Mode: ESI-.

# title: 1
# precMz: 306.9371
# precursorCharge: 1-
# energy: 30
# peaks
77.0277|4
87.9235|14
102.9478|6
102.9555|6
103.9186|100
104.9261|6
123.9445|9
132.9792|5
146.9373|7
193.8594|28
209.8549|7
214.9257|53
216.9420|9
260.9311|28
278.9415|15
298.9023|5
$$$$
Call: Reads as inorganic or metal-containing ion. Confidence 0.80. RT = 2367 s

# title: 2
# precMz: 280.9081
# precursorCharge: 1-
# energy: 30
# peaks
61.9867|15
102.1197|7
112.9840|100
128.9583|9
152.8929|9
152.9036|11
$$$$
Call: Reads as inorganic or metal-containing ion. Confidence 0.80. RT = 2561 s

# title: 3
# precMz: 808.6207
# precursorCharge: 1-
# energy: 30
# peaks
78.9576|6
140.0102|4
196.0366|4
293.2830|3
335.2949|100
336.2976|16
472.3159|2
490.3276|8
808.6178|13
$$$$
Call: Best ion formula, uncertain: C47H87NO7P-. RT = 2454 s

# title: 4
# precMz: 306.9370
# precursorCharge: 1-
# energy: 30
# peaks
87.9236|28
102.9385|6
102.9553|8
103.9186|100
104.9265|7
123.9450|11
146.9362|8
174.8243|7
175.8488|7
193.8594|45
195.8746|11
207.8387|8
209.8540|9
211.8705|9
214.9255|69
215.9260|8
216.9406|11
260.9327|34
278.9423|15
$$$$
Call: Reads as inorganic or metal-containing ion. Confidence 0.80. RT = 2304 s

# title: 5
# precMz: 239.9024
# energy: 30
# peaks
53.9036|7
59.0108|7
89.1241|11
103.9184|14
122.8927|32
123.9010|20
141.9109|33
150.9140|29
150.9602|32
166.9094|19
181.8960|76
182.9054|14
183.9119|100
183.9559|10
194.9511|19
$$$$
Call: Reads as inorganic or metal-containing ion. Confidence 0.80. RT = 2454 s

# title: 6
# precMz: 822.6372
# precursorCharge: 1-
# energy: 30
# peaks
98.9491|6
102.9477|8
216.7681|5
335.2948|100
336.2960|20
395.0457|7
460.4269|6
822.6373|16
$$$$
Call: Best ion formula, uncertain: C48H89NO7P-. A better scan would help confirm this. RT = 2493 s

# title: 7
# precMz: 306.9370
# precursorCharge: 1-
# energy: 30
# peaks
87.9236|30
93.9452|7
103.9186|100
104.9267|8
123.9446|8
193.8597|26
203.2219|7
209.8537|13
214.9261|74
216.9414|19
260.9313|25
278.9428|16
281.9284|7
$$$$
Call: Reads as inorganic or metal-containing ion. Confidence 0.80. RT = 2449 s

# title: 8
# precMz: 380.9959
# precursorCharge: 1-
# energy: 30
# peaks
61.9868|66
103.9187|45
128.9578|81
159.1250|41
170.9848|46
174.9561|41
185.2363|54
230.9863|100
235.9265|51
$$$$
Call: Reads as inorganic or metal-containing ion. Confidence 0.65. RT = 2779 s

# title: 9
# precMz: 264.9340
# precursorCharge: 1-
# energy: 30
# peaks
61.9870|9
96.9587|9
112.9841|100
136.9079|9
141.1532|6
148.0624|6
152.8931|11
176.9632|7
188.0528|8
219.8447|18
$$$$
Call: Reads as inorganic or metal-containing ion. Confidence 0.80. RT = 2649 s

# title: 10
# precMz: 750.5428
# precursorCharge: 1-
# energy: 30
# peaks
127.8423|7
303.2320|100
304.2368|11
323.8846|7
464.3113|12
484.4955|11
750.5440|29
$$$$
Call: Composition C43H77NO7P-; not identified further. A better scan would help confirm this. RT = 2205 s

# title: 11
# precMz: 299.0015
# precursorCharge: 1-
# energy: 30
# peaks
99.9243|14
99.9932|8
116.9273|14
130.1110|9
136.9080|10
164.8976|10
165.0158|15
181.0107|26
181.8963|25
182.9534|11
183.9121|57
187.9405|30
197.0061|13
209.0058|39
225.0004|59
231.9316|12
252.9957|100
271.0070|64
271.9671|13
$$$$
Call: Precursor loses CO to 271.0070, CH2O2 to 252.9957. No confident formula. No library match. RT = 2260 s

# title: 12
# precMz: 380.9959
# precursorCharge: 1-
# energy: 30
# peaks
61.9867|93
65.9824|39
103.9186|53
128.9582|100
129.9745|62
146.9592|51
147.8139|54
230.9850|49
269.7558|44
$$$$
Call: Reads as inorganic or metal-containing ion. Confidence 0.80. RT = 2653 s

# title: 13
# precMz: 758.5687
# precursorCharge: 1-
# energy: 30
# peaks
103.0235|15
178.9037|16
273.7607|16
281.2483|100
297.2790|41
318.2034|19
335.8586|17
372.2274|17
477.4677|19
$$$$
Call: Best ion formula, uncertain: C42H81NO8P-. A better scan would help confirm this. RT = 2296 s

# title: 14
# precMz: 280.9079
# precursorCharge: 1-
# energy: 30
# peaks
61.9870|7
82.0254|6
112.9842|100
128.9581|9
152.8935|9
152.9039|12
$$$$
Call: Reads as inorganic or metal-containing ion. Confidence 0.80. RT = 2408 s

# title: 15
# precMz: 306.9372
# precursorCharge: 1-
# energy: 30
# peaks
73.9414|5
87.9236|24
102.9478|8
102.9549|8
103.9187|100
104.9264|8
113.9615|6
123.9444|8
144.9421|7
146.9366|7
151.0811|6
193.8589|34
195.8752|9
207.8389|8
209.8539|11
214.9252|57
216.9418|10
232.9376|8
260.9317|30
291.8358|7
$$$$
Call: Reads as inorganic or metal-containing ion. Confidence 0.80. RT = 2477 s

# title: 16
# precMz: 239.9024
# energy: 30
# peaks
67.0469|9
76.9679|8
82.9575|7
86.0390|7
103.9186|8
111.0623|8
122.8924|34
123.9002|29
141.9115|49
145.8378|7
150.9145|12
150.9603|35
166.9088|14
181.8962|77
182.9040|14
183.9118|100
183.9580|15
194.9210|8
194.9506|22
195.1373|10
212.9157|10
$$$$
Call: Reads as inorganic or metal-containing ion. Confidence 0.80. RT = 2499 s

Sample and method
Source given for the study: Reticulitermes speratus
Acquired on: Q Exactive
Sample: isolate: SMC_MT548; organism: Reticulitermes speratus; tissue: Soldier midgut content
